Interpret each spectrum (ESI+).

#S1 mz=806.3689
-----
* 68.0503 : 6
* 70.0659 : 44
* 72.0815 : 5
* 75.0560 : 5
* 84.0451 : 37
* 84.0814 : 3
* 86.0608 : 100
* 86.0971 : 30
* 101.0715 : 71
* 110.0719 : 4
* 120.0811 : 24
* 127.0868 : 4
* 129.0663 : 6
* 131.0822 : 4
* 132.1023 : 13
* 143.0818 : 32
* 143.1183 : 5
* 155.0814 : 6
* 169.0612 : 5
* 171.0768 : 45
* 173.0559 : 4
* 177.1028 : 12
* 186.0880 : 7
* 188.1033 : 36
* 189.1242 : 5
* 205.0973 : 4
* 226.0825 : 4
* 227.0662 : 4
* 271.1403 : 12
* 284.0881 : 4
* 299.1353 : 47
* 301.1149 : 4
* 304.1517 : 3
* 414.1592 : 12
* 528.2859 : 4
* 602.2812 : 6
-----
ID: By mass alone: 171.0768 C7H11N2O3+, 101.0715 C4H9N2O+, 86.0608 C4H8NO+, 84.0451 C4H6NO+, 70.0659 C4H8N+. Elutes at 4.6 min.

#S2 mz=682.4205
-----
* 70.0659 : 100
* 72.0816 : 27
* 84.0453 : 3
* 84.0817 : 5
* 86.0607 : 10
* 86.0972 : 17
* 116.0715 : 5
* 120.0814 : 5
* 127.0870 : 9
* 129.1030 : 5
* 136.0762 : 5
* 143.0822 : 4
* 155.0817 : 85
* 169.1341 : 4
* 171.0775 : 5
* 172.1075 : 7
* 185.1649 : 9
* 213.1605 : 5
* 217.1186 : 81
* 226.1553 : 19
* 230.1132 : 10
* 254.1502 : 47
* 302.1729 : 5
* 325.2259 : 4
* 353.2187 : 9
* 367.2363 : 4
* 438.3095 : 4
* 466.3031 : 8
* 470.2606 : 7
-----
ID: By mass alone: 155.0817 C7H11N2O2+, 86.0972 C5H12N+, 86.0607 C4H8NO+, 72.0816 C4H10N+, 70.0659 C4H8N+. Elutes at 4.7 min.

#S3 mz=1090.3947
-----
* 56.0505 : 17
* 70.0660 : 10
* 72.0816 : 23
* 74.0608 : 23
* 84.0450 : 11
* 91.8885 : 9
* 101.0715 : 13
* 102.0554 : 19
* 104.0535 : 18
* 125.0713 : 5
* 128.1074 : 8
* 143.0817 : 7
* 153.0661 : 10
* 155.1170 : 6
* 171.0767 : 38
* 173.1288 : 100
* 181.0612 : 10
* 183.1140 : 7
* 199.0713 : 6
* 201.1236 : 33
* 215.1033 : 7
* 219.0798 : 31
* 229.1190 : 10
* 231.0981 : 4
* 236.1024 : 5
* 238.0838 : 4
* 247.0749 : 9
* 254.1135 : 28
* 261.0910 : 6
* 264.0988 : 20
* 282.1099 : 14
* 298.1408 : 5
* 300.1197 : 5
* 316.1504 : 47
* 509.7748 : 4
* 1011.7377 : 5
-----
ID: By mass alone: 173.1288 C8H17N2O2+, 171.0767 C7H11N2O3+, 102.0554 C4H8NO2+, 74.0608 C3H8NO+, 72.0816 C4H10N+. Elutes at 4.5 min.

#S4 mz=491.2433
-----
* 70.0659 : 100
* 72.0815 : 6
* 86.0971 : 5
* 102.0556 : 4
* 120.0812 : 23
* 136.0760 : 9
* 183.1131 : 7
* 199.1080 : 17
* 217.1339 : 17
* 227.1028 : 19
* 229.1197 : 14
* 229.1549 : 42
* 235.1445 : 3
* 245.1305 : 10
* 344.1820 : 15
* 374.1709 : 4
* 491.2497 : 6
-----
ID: By mass alone: 136.0760 C8H10NO+, 120.0812 C8H10N+, 72.0815 C4H10N+, 70.0659 C4H8N+. Elutes at 4.5 min.

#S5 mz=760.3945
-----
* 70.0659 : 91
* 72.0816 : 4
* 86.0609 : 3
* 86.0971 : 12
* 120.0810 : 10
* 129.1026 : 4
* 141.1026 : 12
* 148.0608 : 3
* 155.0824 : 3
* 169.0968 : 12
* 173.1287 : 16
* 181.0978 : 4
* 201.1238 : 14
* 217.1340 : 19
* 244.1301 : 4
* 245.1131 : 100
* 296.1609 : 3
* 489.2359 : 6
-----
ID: By mass alone: 141.1026 C7H13N2O+, 120.0810 C8H10N+, 86.0971 C5H12N+, 70.0659 C4H8N+. Elutes at 4.7 min.

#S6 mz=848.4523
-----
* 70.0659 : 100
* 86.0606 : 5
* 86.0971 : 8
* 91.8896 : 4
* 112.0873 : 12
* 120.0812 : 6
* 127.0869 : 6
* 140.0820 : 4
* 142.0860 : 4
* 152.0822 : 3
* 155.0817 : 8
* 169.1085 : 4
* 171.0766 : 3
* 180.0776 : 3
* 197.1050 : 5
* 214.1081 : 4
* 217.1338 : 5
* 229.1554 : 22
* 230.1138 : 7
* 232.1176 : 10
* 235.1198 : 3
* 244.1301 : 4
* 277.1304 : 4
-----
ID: Peaks explained: 229.1554 C11H21N2O3+, 112.0873 C5H10N3+, 70.0659 C4H8N+. Best ion formula, uncertain: C39H62N9O12+. (p = 0.61). Elutes at 4.6 min.

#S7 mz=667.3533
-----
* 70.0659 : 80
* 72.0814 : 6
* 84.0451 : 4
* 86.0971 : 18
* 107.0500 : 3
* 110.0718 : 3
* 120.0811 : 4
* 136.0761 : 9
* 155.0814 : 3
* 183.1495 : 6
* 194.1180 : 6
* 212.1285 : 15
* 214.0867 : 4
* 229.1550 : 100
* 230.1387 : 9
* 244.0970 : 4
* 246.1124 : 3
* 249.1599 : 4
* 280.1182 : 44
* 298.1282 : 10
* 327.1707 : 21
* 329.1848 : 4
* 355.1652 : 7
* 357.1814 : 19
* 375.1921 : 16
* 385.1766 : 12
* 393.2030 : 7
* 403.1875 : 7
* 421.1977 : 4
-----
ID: By mass alone: 136.0761 C8H10NO+, 86.0971 C5H12N+, 72.0814 C4H10N+, 70.0659 C4H8N+. Elutes at 4.6 min.

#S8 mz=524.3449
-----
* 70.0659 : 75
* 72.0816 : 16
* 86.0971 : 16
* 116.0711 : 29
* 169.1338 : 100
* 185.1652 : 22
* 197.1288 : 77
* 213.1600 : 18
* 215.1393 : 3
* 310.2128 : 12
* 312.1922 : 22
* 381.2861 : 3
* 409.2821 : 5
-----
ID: Tentatively CC(C)CC(NC(=O)C(N)C(C)C)C(=O)N1CCCC1C(=O)NC(C(=O)N1CCCC1C(=O)O)C(C)C or a related isomer (C26H45N5O6, [M+H]+). Likely class: Polypeptides. (p = 0.61). Elutes at 4.7 min.
Possible structures for C26H45N5O6 [M+H]+ (probability): CC(C)CC(NC(=O)C(N)C(C)C)C(=O)N1CCCC1C(=O)NC(C(=O)N1CCCC1C(=O)O)C(C)C 61% | CCC(C)C(NC(=O)C(N)C(C)C)C(=O)N1CCCC1C(=O)NC(C(=O)N1CCCC1C(=O)O)C(C)C (in silico) 3% | other 36%

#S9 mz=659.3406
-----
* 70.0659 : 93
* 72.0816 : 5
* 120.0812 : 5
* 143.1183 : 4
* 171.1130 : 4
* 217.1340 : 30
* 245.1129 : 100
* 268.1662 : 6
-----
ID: Fragment formulas: 268.1662 C13H22N3O3+, 245.1129 C10H17N2O5+, 217.1340 C13H17N2O+, 120.0812 C8H10N+, 72.0816 C4H10N+, 70.0659 C4H8N+. [M+H]+ of C32H46N6O9; probably CC(NC(=O)C(N)C(C)C)C(=O)N1CCCC1C(=O)NC(Cc1ccccc1)C(=O)N1CCCC1C(=O)NC(CCC(=O)O)C(=O)O or a near isomer. (p = 0.74). Elutes at 4.7 min.
Possible structures for C32H46N6O9 [M+H]+ (probability): CC(NC(=O)C(N)C(C)C)C(=O)N1CCCC1C(=O)NC(Cc1ccccc1)C(=O)N1CCCC1C(=O)NC(CCC(=O)O)C(=O)O 74% | other 26%

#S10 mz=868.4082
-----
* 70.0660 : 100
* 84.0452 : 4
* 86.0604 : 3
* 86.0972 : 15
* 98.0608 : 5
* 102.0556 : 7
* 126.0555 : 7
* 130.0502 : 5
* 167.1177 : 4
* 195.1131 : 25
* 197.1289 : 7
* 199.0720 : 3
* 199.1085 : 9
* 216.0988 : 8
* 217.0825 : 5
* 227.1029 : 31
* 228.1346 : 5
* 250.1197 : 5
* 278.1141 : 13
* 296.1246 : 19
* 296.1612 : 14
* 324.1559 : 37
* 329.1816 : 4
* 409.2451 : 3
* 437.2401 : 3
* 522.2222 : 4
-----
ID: C37H58N9O15+; most likely C37H57N9O15 as [M+H]+. No structure assigned. (p = 0.87). Elutes at 4.6 min.

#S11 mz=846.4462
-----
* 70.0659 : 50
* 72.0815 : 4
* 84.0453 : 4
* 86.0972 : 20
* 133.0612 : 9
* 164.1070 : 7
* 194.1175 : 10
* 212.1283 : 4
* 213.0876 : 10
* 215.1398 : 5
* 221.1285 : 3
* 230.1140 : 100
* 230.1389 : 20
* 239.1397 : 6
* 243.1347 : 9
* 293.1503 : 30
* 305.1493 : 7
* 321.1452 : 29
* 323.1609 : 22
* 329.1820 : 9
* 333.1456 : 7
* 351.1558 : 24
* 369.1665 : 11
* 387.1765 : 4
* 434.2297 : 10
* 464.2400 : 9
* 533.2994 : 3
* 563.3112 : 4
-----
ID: By mass alone: 86.0972 C5H12N+, 70.0659 C4H8N+. Elutes at 4.6 min.

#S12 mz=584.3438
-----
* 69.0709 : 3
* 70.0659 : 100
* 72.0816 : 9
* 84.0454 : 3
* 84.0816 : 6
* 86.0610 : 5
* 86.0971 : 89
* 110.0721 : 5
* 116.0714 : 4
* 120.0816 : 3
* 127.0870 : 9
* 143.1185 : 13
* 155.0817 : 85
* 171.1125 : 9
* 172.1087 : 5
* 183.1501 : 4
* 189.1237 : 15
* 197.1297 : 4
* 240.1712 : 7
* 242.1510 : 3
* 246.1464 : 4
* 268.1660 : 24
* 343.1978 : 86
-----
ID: By mass alone: 155.0817 C7H11N2O2+, 143.1185 C7H15N2O+, 86.0971 C5H12N+, 72.0816 C4H10N+, 70.0659 C4H8N+. Elutes at 4.7 min.

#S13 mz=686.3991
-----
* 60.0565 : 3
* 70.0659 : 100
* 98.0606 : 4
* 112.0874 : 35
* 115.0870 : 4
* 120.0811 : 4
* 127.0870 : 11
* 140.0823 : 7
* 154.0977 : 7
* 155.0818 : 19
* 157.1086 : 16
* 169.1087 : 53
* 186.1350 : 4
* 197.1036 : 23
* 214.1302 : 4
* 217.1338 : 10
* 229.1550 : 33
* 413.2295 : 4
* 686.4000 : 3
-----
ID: Tentatively CCC(C)C(NC(=O)C1CCCN1C(=O)C(Cc1ccccc1)NC(=O)C1CCCN1C(=O)CNC(=O)C(N)CCCNC(=N)N)C(=O)O or a related isomer (C33H51N9O7, [M+H]+). (p = 0.60). Elutes at 4.6 min.
Possible structures for C33H51N9O7 [M+H]+ (probability): CCC(C)C(NC(=O)C1CCCN1C(=O)C(Cc1ccccc1)NC(=O)C1CCCN1C(=O)CNC(=O)C(N)CCCNC(=N)N)C(=O)O 60% | other 40%

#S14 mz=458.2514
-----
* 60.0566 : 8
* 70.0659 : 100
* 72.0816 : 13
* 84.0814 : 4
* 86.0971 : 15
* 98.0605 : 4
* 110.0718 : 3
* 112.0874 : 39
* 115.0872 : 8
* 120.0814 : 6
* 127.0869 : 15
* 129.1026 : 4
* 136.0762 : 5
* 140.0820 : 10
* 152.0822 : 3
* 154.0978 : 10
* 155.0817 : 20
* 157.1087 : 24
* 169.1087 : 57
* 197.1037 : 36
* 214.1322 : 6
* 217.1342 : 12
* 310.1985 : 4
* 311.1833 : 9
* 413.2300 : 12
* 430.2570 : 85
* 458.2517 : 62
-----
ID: Precursor loses CO to 430.2570, CH3NO to 413.2300. Fragment formulas: 430.2570 C21H32N7O3+, 169.1087 C7H13N4O+, 70.0659 C4H8N+. Best ion formula, uncertain: C22H32N7O4+. (p = 0.80). Elutes at 4.6 min.
Possible structures for C22H31N7O4 [M+H]+ (probability): N=C(N)NCCCC1NC(=O)CNC(=O)C2CCCN2C(=O)C(Cc2ccccc2)NC1=O (in silico) 8% | N=C(N)NCCCC1NC(=O)C(Cc2ccccc2)NC(=O)C2CCCN2C(=O)CNC1=O (in silico) 4% | other 88%

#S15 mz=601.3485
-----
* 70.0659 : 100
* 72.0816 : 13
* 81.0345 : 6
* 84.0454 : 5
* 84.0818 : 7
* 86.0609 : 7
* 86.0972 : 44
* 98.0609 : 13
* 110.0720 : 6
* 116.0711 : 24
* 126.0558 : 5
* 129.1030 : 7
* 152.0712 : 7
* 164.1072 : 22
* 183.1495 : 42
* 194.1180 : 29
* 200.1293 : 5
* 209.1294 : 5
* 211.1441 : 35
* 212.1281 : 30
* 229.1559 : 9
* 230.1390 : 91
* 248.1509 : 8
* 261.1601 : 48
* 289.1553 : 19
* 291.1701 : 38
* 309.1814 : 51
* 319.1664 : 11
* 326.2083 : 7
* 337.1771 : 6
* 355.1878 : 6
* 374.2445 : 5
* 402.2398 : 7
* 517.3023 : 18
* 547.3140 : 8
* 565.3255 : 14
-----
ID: By mass alone: 164.1072 C10H14NO+, 116.0711 C5H10NO2+, 86.0972 C5H12N+, 72.0816 C4H10N+, 70.0659 C4H8N+. Candidate ion formulas, none certain: C33H49N2O8+ 0.15. Elutes at 4.7 min.

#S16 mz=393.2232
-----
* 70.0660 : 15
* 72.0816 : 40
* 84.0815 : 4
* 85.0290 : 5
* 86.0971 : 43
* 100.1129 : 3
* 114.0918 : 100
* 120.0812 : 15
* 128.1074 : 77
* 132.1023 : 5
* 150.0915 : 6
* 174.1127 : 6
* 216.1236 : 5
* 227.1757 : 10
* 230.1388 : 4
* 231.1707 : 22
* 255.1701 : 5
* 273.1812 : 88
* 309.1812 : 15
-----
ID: Precursor loses C6H10O5 to 231.1707. Fragment formulas: 273.1812 C13H25N2O4+, 231.1707 C11H23N2O3+, 128.1074 C7H14NO+, 114.0918 C6H12NO+, 86.0971 C5H12N+, 72.0816 C4H10N+. C17H33N2O8+; most likely C17H32N2O8 as [M+H]+. No structure assigned. Likely class: Carboxylic acids and derivatives. (p = 0.86). Elutes at 4.5 min.

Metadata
Mass spectrometer: Q Exactive
Study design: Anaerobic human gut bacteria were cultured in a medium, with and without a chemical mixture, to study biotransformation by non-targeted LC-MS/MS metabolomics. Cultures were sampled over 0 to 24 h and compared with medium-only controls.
Sample metadata: run type: medium control; extract: methanol-water 1:1; time: 24 h; method: C18 reverse phase, positive ESI, Q Exactive; treatment: chemical mixture added
Title: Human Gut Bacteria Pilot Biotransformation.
Tags: biotransformation, hamburger
